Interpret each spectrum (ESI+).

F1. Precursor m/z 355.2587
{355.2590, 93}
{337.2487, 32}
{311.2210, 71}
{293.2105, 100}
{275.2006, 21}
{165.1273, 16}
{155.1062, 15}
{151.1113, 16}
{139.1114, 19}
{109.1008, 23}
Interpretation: Ion formula probably C19H35N2O4+. Estimated probability 0.60. tR 3.2 min. Collision energy 35.
Annotated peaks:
- 109.1008 C8H13+
- 139.1114 C9H15O+
- 151.1113 C10H15O+
- 155.1062 C9H15O2+
- 165.1273 C11H17O+
- 293.2105 C18H29O3+ (CH6N2O lost)
- 311.2210 C18H31O4+ (CH4N2 lost)
- 355.2590 C19H35N2O4+ precursor

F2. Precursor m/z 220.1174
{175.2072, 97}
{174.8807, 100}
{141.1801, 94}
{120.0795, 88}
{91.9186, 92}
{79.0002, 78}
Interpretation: Composition C9H18NO5+; not identified further. This scan alone may not settle the call. Much of the strong signal is not assigned to this ion. tR 3.2 min. Collision energy 35.

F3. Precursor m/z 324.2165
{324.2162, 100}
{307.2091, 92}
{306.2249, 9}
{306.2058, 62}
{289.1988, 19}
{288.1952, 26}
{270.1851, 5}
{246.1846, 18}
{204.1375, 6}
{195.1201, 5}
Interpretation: Likely formula C18H29NO4 ([M+H]+, ion C18H30NO4+). The spectrum may be mixed. tR 3.2 min. Collision energy 35.

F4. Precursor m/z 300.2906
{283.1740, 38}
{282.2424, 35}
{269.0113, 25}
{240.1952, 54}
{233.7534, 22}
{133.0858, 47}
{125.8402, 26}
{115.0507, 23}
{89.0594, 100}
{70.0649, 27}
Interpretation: Unassigned. The spectrum may be mixed. tR 3.2 min. Collision energy 35.

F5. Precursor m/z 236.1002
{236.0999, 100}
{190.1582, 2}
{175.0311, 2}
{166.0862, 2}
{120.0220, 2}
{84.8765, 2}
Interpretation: Ion formula probably C9H15N3NaO3+. This scan alone may not settle the call. tR 3.3 min. Collision energy 35.

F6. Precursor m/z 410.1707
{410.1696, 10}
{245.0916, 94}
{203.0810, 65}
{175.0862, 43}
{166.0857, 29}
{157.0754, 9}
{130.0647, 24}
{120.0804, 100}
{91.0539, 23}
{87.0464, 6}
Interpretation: Likely formula C22H23N3O5 ([M+H]+, ion C22H24N3O5+). Class: Carboxylic acids and derivatives. Estimated probability 0.81. tR 3.3 min. Collision energy 35.
Annotated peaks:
- 91.0539 C7H7+
- 120.0804 C8H10N+
- 130.0647 C9H8N+
- 157.0754 C10H9N2+
- 166.0857 C9H12NO2+
- 175.0862 C10H11N2O+
- 203.0810 C11H11N2O2+
- 245.0916 C13H13N2O3+
- 410.1696 C22H24N3O5+ precursor
Structure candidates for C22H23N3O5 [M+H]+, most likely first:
- O=C(CC1NC(=O)C(Cc2ccccc2)NC1=O)NC(Cc1ccccc1)C(=O)O (in silico): 17%
- other: 83%

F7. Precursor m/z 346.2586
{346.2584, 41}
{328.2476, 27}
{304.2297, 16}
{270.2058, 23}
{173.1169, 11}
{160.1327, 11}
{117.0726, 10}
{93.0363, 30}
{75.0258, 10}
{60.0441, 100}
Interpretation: Likely formula C18H35NO5 ([M+H]+, ion C18H36NO5+). Estimated probability 0.72. tR 3.3 min. Collision energy 35.
Annotated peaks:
- 60.0441 C2H6NO+
- 160.1327 C8H18NO2+
- 173.1169 C9H17O3+
- 270.2058 C15H28NO3+ (C3H8O2 lost)
- 328.2476 C18H34NO4+ (H2O lost)
- 346.2584 C18H36NO5+ precursor

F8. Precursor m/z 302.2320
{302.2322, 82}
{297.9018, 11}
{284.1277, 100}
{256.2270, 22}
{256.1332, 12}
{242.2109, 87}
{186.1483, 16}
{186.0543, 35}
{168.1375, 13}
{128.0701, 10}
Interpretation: Composition C16H32NO4+; not identified further. This scan alone may not settle the call. tR 3.3 min. Collision energy 35.

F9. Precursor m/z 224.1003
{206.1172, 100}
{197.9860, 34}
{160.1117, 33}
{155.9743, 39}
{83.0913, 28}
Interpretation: Ion formula probably C8H15N3NaO3+. This ion alone may not settle the call. Much of the strong signal is not assigned to this ion. tR 3.3 min. Collision energy 35.

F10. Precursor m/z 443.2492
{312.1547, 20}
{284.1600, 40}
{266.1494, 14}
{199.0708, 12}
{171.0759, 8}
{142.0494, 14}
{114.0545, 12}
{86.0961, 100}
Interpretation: Ion formula probably C20H35N4O7+. Estimated probability 0.78. tR 3.3 min. Collision energy 35.
Annotated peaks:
- 86.0961 C5H12N+
- 114.0545 C5H8NO2+
- 142.0494 C6H8NO3+
- 171.0759 C7H11N2O3+
- 199.0708 C8H11N2O4+
- 266.1494 C13H20N3O3+
- 284.1600 C13H22N3O4+
- 312.1547 C14H22N3O5+

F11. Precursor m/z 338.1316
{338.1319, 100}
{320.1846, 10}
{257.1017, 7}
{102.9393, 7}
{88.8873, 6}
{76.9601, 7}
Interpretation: Composition C13H21N3NaO6+; not identified further. This scan alone may not settle the call. tR 3.3 min. Collision energy 35.

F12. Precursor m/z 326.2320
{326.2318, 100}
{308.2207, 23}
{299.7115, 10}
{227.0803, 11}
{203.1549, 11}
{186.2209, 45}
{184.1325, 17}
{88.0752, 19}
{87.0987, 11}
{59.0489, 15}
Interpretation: Ion formula probably C18H32NO4+. Estimated probability 0.87. tR 3.4 min. Collision energy 35.
Annotated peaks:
- 59.0489 C3H7O+
- 88.0752 C4H10NO+
- 184.1325 C10H18NO2+
- 186.2209 C12H28N+
- 308.2207 C18H30NO3+ (H2O lost)
- 326.2318 C18H32NO4+ precursor
Structure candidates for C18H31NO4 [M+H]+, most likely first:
- CC1CC2OC(=O)C(CN(C)CCO)C2CC2(C)C(O)CCC12: 42%
- CC1CC2OC(=O)C(CNCCCO)C2CC2(C)C(O)CCC12: 11%
- CC(O)CNCC1C(=O)OC2CC(C)C3CCC(O)C3(C)CC21: 5%
- other: 42%

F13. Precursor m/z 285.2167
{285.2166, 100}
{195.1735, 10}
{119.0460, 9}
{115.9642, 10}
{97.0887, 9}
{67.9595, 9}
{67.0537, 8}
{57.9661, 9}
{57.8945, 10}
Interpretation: Ion formula probably C15H29N2O3+. This scan alone may not settle the call. tR 3.4 min. Collision energy 35.

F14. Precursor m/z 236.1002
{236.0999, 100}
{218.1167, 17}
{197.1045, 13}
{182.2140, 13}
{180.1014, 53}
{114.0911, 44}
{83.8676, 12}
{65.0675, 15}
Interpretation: Ion formula probably C9H15N3NaO3+. This scan alone may not settle the call. tR 3.4 min. Collision energy 35.

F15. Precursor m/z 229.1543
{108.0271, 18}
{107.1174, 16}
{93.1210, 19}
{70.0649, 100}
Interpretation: Ion formula probably C11H21N2O3+. Estimated probability 0.62. tR 3.4 min. Collision energy 35.
Annotated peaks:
- 70.0649 C4H8N+
Structure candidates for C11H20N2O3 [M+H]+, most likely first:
- Pro-ile, CCC(C)C(NC(=O)C1CCCN1)C(=O)O: 14%
- other: 86%

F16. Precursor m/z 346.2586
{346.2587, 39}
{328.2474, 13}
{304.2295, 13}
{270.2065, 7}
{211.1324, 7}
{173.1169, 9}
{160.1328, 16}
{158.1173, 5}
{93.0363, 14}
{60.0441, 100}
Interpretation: Ion formula probably C18H36NO5+. This scan alone may not settle the call. Estimated probability 0.71. tR 3.4 min. Collision energy 35.
Annotated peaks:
- 60.0441 C2H6NO+
- 158.1173 C8H16NO2+
- 160.1328 C8H18NO2+
- 173.1169 C9H17O3+
- 328.2474 C18H34NO4+ (H2O lost)
- 346.2587 C18H36NO5+ precursor

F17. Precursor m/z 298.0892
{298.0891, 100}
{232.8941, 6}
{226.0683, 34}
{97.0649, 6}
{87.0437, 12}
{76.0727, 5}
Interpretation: Ion formula probably C11H17NNaO7+. Estimated probability 0.52. tR 3.4 min. Collision energy 35.
Annotated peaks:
- 87.0437 C4H7O2+
- 97.0649 C6H9O+
- 226.0683 C8H13NNaO5+ (C3H4O2 lost)
- 298.0891 C11H17NNaO7+ precursor

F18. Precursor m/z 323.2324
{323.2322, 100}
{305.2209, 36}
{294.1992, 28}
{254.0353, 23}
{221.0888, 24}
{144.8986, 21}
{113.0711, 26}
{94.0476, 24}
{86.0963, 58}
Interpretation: Ion formula probably C18H31N2O3+. Estimated probability 0.74. tR 3.4 min. Collision energy 35.
Annotated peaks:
- 86.0963 C5H12N+
- 113.0711 C5H9N2O+
- 305.2209 C18H29N2O2+ (H2O lost)
- 323.2322 C18H31N2O3+ precursor

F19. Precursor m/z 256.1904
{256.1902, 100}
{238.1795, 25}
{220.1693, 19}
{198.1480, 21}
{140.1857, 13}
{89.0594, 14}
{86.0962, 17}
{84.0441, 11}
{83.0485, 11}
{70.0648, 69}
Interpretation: Ion formula probably C14H26NO3+. Estimated probability 0.84. tR 3.4 min. Collision energy 35.
Annotated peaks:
- 70.0648 C4H8N+
- 83.0485 C5H7O+
- 84.0441 C4H6NO+
- 86.0962 C5H12N+
- 198.1480 C11H20NO2+ (C3H6O lost)
- 220.1693 C14H22NO+ (2 H2O lost)
- 238.1795 C14H24NO2+ (H2O lost)
- 256.1902 C14H26NO3+ precursor

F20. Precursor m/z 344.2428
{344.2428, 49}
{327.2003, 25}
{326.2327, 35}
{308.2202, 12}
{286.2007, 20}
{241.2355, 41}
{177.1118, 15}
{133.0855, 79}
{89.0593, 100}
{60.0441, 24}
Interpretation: Ion formula probably C18H34NO5+. This scan alone may not settle the call. Estimated probability 0.78. The spectrum may be mixed. tR 3.4 min. Collision energy 35.
Annotated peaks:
- 60.0441 C2H6NO+
- 286.2007 C15H28NO4+ (C3H6O lost)
- 308.2202 C18H30NO3+ (2 H2O lost)
- 344.2428 C18H34NO5+ precursor

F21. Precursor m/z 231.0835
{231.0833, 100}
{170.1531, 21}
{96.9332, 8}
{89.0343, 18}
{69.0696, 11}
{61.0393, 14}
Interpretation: Composition C8H16NaO6+; not identified further. This ion alone may not settle the call. tR 3.4 min. Collision energy 35.

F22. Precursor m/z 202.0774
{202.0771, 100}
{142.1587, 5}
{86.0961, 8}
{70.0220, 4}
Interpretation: Reads as inorganic or metal-containing ion. This scan alone may not settle the call. Estimated probability 0.78. tR 3.4 min. Collision energy 35.

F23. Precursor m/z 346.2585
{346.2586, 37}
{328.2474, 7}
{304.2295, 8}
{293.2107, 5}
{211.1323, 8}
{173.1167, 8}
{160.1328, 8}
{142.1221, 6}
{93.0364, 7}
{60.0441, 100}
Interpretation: Ion formula probably C18H36NO5+. This scan alone may not settle the call. Estimated probability 0.71. tR 3.4 min. Collision energy 35.
Annotated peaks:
- 60.0441 C2H6NO+
- 142.1221 C8H16NO+
- 160.1328 C8H18NO2+
- 173.1167 C9H17O3+
- 293.2107 C18H29O3+ (2 H2O + NH3 lost)
- 328.2474 C18H34NO4+ (H2O lost)
- 346.2586 C18H36NO5+ precursor

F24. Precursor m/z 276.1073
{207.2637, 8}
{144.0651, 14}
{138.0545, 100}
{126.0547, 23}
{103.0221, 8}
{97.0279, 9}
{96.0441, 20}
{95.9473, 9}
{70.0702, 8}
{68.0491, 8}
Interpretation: [M+H-H2O]+ of C11H19NO8; best candidate, uncertain: N-Acetylmuramic Acid, CC(=O)NC1C(O)OC(CO)C(O)C1OC(C)C(=O)O. Class: Organooxygen compounds. Estimated probability 0.63. tR 3.4 min. Collision energy 35.
Annotated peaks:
- 68.0491 C4H6N+
- 96.0441 C5H6NO+
- 97.0279 C5H5O2+
- 126.0547 C6H8NO2+
- 138.0545 C7H8NO2+
- 144.0651 C6H10NO3+
Structure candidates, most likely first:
- N-Acetylmuramic Acid, CC(=O)NC1C(O)OC(CO)C(O)C1OC(C)C(=O)O as [M+H-H2O]+: 63%
- CC(O)=NC1C2OCC(O2)C(O)C1OC(C)C(=O)O as [M+H]+: 13%
- other: 24%

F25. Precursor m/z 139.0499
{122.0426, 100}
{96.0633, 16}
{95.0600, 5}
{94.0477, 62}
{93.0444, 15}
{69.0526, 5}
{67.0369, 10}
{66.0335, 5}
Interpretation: Likely formula C6H6N2O2 ([M+H]+, ion C6H7N2O2+). Much of the strong signal is not assigned to this ion. tR 3.4 min. Collision energy 35.

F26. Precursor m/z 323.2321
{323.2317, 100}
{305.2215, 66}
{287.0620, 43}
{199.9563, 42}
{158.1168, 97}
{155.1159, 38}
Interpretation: Ion formula probably C18H31N2O3+. Estimated probability 0.64. tR 3.5 min. Collision energy 35.
Annotated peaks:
- 158.1168 C8H16NO2+
- 305.2215 C18H29N2O2+ (H2O lost)
- 323.2317 C18H31N2O3+ precursor

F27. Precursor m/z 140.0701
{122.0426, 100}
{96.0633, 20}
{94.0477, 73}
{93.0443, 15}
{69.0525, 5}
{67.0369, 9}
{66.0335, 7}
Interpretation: Composition C7H10NO2+; not identified further. This scan alone may not settle the call. Much of the strong signal is not assigned to this ion. The spectrum may be mixed. tR 3.5 min. Collision energy 35.

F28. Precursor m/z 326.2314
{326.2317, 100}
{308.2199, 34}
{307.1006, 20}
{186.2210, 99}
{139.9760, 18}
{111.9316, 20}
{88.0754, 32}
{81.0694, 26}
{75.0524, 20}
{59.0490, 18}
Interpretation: Ion formula probably C18H32NO4+. Estimated probability 0.51. The spectrum may be mixed. tR 3.5 min. Collision energy 35.
Annotated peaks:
- 59.0490 C3H7O+
- 81.0694 C6H9+
- 88.0754 C4H10NO+
- 186.2210 C12H28N+
- 326.2317 C18H32NO4+ precursor
Structure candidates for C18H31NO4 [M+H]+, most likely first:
- CC1CC2OC(=O)C(CN(C)CCO)C2CC2(C)C(O)CCC12: 20%
- other: 80%

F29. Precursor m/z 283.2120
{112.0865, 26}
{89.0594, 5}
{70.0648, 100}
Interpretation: Tentative formulas, best first: C14H27N4O2+ (80% of fragment height). If C14H27N4O2+: assigned ions: 112.0865 C5H10N3+, 70.0648 C4H8N+. tR 3.5 min. Collision energy 35.

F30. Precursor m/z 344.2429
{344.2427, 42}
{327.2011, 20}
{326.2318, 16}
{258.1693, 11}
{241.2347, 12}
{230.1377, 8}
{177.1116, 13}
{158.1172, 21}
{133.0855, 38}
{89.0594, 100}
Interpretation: Ion formula probably C18H34NO5+. This scan alone may not settle the call. Estimated probability 0.78. The spectrum may be mixed. tR 3.5 min. Collision energy 35.
Annotated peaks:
- 158.1172 C8H16NO2+
- 230.1377 C11H20NO4+
- 258.1693 C13H24NO4+ (C5H10O lost)
- 326.2318 C18H32NO4+ (H2O lost)
- 344.2427 C18H34NO5+ precursor

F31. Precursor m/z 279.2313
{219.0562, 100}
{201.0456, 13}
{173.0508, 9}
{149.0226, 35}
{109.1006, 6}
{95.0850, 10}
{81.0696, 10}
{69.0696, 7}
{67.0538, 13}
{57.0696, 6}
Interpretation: Composition C18H31O2+; not identified further. This scan alone may not settle the call. Much of the strong signal is not assigned to this ion. The spectrum may be mixed. tR 3.5 min. Collision energy 35.

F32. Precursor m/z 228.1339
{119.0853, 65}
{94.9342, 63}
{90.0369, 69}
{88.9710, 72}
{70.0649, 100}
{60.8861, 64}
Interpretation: Composition C10H18N3O3+; not identified further. This scan alone may not settle the call. tR 3.5 min. Collision energy 35.

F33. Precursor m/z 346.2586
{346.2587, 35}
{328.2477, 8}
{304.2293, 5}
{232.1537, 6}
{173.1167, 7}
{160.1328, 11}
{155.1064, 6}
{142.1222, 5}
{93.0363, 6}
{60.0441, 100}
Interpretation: Ion formula probably C18H36NO5+. This scan alone may not settle the call. Estimated probability 0.71. tR 3.5 min. Collision energy 35.
Annotated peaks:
- 60.0441 C2H6NO+
- 142.1222 C8H16NO+
- 155.1064 C9H15O2+
- 160.1328 C8H18NO2+
- 173.1167 C9H17O3+
- 232.1537 C11H22NO4+
- 328.2477 C18H34NO4+ (H2O lost)
- 346.2587 C18H36NO5+ precursor

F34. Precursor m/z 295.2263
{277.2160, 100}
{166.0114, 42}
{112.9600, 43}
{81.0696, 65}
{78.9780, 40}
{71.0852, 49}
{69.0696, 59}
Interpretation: Composition C18H31O3+; not identified further. Estimated probability 1.00. The spectrum may be mixed. tR 3.5 min. Collision energy 35.
Annotated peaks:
- 69.0696 C5H9+
- 71.0852 C5H11+
- 81.0696 C6H9+
- 277.2160 C18H29O2+ (H2O lost)

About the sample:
Organism or sample type: Homo sapiens
Acquired on: Obitrap ID-X Tribrid
Decomposition stage: Skeletonised
Clinical group: deceased body donor
Material: tibial bone
Time: 872 days post-mortem
Method: HILIC, positive ESI, metabolomics
Study: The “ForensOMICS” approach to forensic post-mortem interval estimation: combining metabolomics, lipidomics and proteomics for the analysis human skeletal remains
